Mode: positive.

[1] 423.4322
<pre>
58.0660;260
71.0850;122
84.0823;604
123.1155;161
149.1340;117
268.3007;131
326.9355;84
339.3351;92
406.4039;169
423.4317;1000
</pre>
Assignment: Best ion formula, uncertain: C27H55N2O+. Elutes at 16.8 min.

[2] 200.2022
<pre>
57.0713;121
69.0692;42 [C5H9+]
71.0488;70 [C4H7O+]
74.0610;37 [C3H8NO+]
88.0767;190 [C4H10NO+]
100.0758;67 [C5H10NO+]
102.0931;49
130.1212;35
169.0280;26
200.2014;1000 [C12H26NO+ (precursor)]
</pre>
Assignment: Best ion formula, uncertain: C12H26NO+. This scan alone may not settle the call. Elutes at 15.8 min.

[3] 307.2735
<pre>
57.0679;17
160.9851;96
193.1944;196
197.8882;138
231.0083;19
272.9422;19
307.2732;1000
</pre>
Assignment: Composition C17H36N2NaO+; not identified further. Another ion of the same compound would help confirm this. Elutes at 17.0 min.

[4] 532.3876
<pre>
57.0705;398 [C4H9+ (*C(C)(C)C)]
89.0601;1000
121.0663;420
133.0865;999
165.0919;501 [C10H13O2+]
177.1118;543
209.1182;348 [C12H17O3+]
277.2184;412 [C18H29O2+ (*CCOCCOc1ccc(C(C)(C)CC(C)(C)C)cc1)]
403.2320;500 [C20H35O8+ (*c1ccc(OCCOCCOCCOCCOCCOCCOCCO)cc1)]
515.3568;372 [C28H51O8+]
</pre>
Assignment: Likely CC(C)(C)CC(C)(C)c1ccc(OCCOCCOCCOCCOCCOCCOCCO)cc1 (C28H50O8, [M+NH4]+). Class: Benzene and substituted derivatives. Elutes at 16.6 min.
Ranked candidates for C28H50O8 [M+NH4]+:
0.78 CC(C)(C)CC(C)(C)c1ccc(OCCOCCOCCOCCOCCOCCOCCO)cc1
0.22 none of these

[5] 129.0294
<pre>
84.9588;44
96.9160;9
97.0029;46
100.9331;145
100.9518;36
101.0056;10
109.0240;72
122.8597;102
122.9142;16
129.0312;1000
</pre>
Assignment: Reads as inorganic or metal-containing ion. Elutes at 16.0 min.

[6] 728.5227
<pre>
86.0960;420 [C5H12N+]
146.9839;996 [C4H4O4P+]
184.0733;385
413.2016;113
451.2612;91
523.4724;341
545.4562;401
669.4515;828 [C35H67NaO8P+]
670.0210;90
728.5215;1000 [C38H76NNaO8P+ (precursor)]
</pre>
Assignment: Ion C38H76NNaO8P+, likely [M+Na]+ of C38H76NO8P; structure open. Class: Glycerophospholipids. Elutes at 15.8 min.

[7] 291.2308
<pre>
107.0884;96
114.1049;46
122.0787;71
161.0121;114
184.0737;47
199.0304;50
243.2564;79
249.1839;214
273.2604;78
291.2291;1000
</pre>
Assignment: Composition C17H32NaO2+; not identified further. Another ion of the same compound would help confirm this. Elutes at 15.7 min.

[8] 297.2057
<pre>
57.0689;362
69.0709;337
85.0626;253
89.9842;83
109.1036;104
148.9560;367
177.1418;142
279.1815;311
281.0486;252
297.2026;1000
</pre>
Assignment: Composition C15H30NaO4+; not identified further. Another ion of the same compound would help confirm this. Elutes at 16.2 min.

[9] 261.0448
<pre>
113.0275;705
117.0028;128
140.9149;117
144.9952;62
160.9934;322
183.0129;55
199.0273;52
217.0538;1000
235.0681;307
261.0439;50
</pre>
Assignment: Likely calcium adduct ion: CaC12H13O4+. Elutes at 15.8 min.

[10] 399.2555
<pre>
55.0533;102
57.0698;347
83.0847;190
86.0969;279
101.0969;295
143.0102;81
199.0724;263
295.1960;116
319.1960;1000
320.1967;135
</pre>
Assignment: No confident match or formula. Elutes at 16.1 min.

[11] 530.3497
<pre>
91.0549;57 [C7H7+]
109.0657;57 [C7H9O+]
111.0805;79 [C7H11O+]
133.1011;1000 [C10H13+]
147.0798;76 [C10H11O+]
149.0967;320 [C10H13O+]
153.0910;176 [C9H13O2+]
171.1030;368 [C9H15O3+]
189.1113;344
337.2015;97 [C19H29O5+]
</pre>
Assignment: Ion C31H48NO6+, likely [M+NH4]+ of C31H44O6; structure open. Elutes at 17.1 min.

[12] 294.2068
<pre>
112.0375;390 [C3H7NNaO2+]
119.0826;19
147.1156;77
200.0632;34
223.1670;36 [C12H24NaO2+]
231.1703;17
244.8719;35
244.9704;35
294.2065;1000 [C15H29NNaO3+ (precursor)]
</pre>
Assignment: A weak lead: FA 12:0 amide of alanine, C15H29NO3, [M+Na]+. Another ion of the same compound would help confirm this. Elutes at 16.0 min.

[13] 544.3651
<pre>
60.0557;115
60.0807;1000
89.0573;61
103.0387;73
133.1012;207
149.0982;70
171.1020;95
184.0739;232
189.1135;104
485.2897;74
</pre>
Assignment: Unassigned. Elutes at 17.1 min.

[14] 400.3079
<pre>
57.0706;389 [C4H9+ (*C(C)(C)C)]
89.0601;615
121.0650;368 [C8H9O+]
133.0870;208
147.0819;109
165.0914;587 [C10H13O2+]
209.1175;178 [C12H17O3+]
233.1904;91
271.1542;1000 [C14H23O5+ (*c1ccc(OCCOCCOCCOCCO)cc1)]
319.1908;111
</pre>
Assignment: Likely Triton X-45(n=4), CC(C)(C)CC(C)(C)c1ccc(OCCOCCOCCOCCO)cc1 (C22H38O5, [M+NH4]+). Class: Benzene and substituted derivatives. Elutes at 16.5 min.
Ranked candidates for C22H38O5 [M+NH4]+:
0.79 Triton X-45(n=4), CC(C)(C)CC(C)(C)c1ccc(OCCOCCOCCOCCO)cc1
0.21 none of these

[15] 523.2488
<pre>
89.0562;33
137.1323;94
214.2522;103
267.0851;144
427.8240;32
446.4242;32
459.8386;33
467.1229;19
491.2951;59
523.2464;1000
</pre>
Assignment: Best ion formula, uncertain: C29H40KO6+. Another ion of the same compound would help confirm this. Elutes at 17.1 min.

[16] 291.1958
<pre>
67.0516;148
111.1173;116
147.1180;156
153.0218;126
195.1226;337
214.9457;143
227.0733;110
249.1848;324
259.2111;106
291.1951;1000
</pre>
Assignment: Best ion formula, uncertain: C18H27O3+. This scan alone may not settle the call. Elutes at 15.6 min.

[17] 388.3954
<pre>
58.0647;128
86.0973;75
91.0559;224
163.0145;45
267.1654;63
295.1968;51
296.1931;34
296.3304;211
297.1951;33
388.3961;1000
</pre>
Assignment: Composition C27H50N+; not identified further. Elutes at 16.7 min.

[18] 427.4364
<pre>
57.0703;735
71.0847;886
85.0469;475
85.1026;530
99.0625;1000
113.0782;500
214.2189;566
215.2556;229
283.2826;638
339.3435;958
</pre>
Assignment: Possibly a dimer of the ion at 214.2189. Elutes at 16.7 min.

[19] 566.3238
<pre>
60.0818;79 [C3H10N+]
86.0976;209 [C5H12N+]
104.1076;724 [C5H14NO+]
344.9023;44
392.2261;45
507.2522;1000 [C25H41NaO7P+]
508.2507;54
521.7618;52
566.3246;161 [C28H50NNaO7P+ (precursor)]
</pre>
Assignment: Likely the lipid LPC 20:4 (C28H50NO7P, [M+Na]+). Elutes at 17.2 min.

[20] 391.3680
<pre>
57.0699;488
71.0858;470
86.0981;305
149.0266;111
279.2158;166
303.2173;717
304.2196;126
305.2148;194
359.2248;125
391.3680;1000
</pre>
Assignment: Composition C23H48N2NaO+; not identified further. Another ion of the same compound would help confirm this. Elutes at 15.5 min.

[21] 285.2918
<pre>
57.0697;216 [C4H9+ (*CCCC)]
74.0974;57 [C4H12N+]
100.0764;58 [C5H10NO+]
130.1597;1000 [C8H20N+ (*N(CCCC)CCCC)]
156.1380;87 [C9H18NO+]
285.2925;180 [C17H37N2O+ (precursor)]
</pre>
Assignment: Likely 1,1,3,3-Tetrabutylurea, CCCCN(CCCC)C(O)=[N+](CCCC)CCCC (C17H36N2O, [M+H]+). Elutes at 17.0 min.
Ranked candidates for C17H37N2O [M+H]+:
0.72 1,1,3,3-Tetrabutylurea, CCCCN(CCCC)C(O)=[N+](CCCC)CCCC
0.28 none of these

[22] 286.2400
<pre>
71.0836;221
79.0538;359 [C6H7+]
97.0668;205
97.1008;282 [C7H13+]
147.1197;155
155.1442;383 [C10H19O+]
205.1953;373 [C15H25+]
223.2090;352
251.2005;1000 [C16H27O2+]
269.2122;362 [C16H29O3+]
</pre>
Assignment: Best ion formula, uncertain: C16H32NO3+. Elutes at 15.6 min.

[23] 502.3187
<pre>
69.0711;57
85.0281;45 [C4H5O2+]
111.0814;190 [C7H11O+]
123.0818;43 [C8H11O+]
127.0752;48 [C7H11O2+]
133.1018;1000 [C10H13+]
149.0970;457 [C10H13O+]
153.0910;137 [C9H13O2+]
171.1027;327 [C9H15O3+]
189.1131;170 [C9H17O4+]
</pre>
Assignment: Likely CCCc1ccc(C2OC(C(O)CO)C3OC(c4ccc(CCC)cc4)OC(CCC)C3O2)cc1 (C29H40O6, [M+NH4]+). Class: Benzene and substituted derivatives. Elutes at 17.1 min.
Ranked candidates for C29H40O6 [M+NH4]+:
0.79 CCCc1ccc(C2OC(C(O)CO)C3OC(c4ccc(CCC)cc4)OC(CCC)C3O2)cc1
0.21 none of these

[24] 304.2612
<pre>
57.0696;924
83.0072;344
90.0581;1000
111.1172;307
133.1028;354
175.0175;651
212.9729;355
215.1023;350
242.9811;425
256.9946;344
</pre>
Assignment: Best ion formula, uncertain: C18H35NNaO+. Another ion of the same compound would help confirm this. Much of the strong signal is not assigned to this ion. Elutes at 15.6 min.

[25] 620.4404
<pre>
57.0696;216 [C4H9+]
89.0612;1000
133.0855;453 [C6H13O3+]
165.0895;193
177.1124;339 [C8H17O4+]
277.2172;447 [C18H29O2+]
299.1827;180
321.2386;211
491.2871;173 [C24H43O10+]
603.4153;209 [C32H59O10+]
</pre>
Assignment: Composition C32H62NO10+; not identified further. Class: Phenol ethers. Elutes at 16.6 min.

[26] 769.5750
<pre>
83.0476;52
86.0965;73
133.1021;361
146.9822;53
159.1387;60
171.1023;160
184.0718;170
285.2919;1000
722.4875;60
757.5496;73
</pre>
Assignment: Not annotated. Elutes at 17.1 min.

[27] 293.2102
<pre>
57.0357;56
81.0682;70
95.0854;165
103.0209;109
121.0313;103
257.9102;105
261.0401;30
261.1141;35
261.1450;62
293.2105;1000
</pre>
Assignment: Composition C16H30NaO3+; not identified further. Another ion of the same compound would help confirm this. Elutes at 16.0 min.

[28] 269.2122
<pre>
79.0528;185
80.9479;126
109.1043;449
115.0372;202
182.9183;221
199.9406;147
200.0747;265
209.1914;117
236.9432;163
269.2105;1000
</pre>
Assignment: Composition C16H29O3+; not identified further. This scan alone may not settle the call. Much of the strong signal is not assigned to this ion. Elutes at 16.2 min.

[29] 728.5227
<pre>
57.0706;88 [C4H9+]
86.0962;163 [C5H12N+]
87.0416;129
146.9822;683 [C2H5NaO4P+]
184.0729;126
523.4748;145 [C33H63O4+]
524.4728;72
545.4554;628
669.4511;872 [C35H67NaO8P+]
728.5214;1000 [C38H76NNaO8P+ (precursor)]
</pre>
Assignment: Ion C38H76NNaO8P+, likely [M+Na]+ of C38H76NO8P; structure open. Class: Glycerophospholipids. Elutes at 16.3 min.

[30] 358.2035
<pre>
80.0494;1000 [C5H6N+]
91.0538;933 [C7H7+]
101.8633;57
149.0212;729
255.9250;226
267.0043;226
</pre>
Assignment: Best ion formula, uncertain: C21H28NO4+. Elutes at 15.6 min.

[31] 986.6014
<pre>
85.0657;78 [C5H9O+]
133.1016;1000 [C10H13+]
149.0953;184
153.0917;105 [C9H13O2+]
171.1008;302
189.1130;437 [C9H17O4+]
319.1912;91 [C19H27O4+]
337.2005;234 [C19H29O5+]
485.2909;768 [C29H41O6+]
754.5363;66
</pre>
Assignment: Likely CCCc1ccc(C2OC(C(O)CO)C3OC(c4ccc(CCC)cc4)OC(CCC)C3O2)cc1 (C29H40O6, [2M+NH4]+). Class: Benzene and substituted derivatives. Another ion of the same compound would help confirm this. Elutes at 17.1 min.

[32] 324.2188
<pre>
57.0695;150 [C4H9+]
109.1018;474 [C8H13+]
149.0236;1000 [C8H5O3+]
149.1293;94
236.0485;513
243.8022;80
287.8864;198
292.1978;535
324.2198;170 [C18H30NO4+ (precursor)]
</pre>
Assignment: Best ion formula, uncertain: C18H30NO4+. Elutes at 15.7 min.

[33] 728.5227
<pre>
86.0966;367 [C5H12N+]
146.9825;897 [C2H5NaO4P+]
184.0748;244
441.2391;63 [C21H39NaO6P+]
523.4740;208
545.4532;712 [C33H62NaO4+]
669.4487;927 [C35H67NaO8P+]
670.4526;109
697.4865;54
728.5205;1000 [C38H76NNaO8P+ (precursor)]
</pre>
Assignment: Ion C38H76NNaO8P+, likely [M+Na]+ of C38H76NO8P; structure open. Class: Glycerophospholipids. Elutes at 16.8 min.

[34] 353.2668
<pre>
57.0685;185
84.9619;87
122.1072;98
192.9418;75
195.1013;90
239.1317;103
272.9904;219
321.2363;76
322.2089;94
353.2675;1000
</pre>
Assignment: Best ion formula, uncertain: C19H38NaO4+. Another ion of the same compound would help confirm this. Elutes at 16.8 min.

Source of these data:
Mass spectrometer: 6545 Q-TOF LC/MS
Preparation in this study: BALF extracted with chloroform-methanol-water (1:3:1); LC-MS/MS on Agilent 6545 Q-TOF, Poroshell 120 SB-C18 column (2.1x100 mm, 2.7 um), positive mode.
Sample metadata: run type: pooled QC
Title: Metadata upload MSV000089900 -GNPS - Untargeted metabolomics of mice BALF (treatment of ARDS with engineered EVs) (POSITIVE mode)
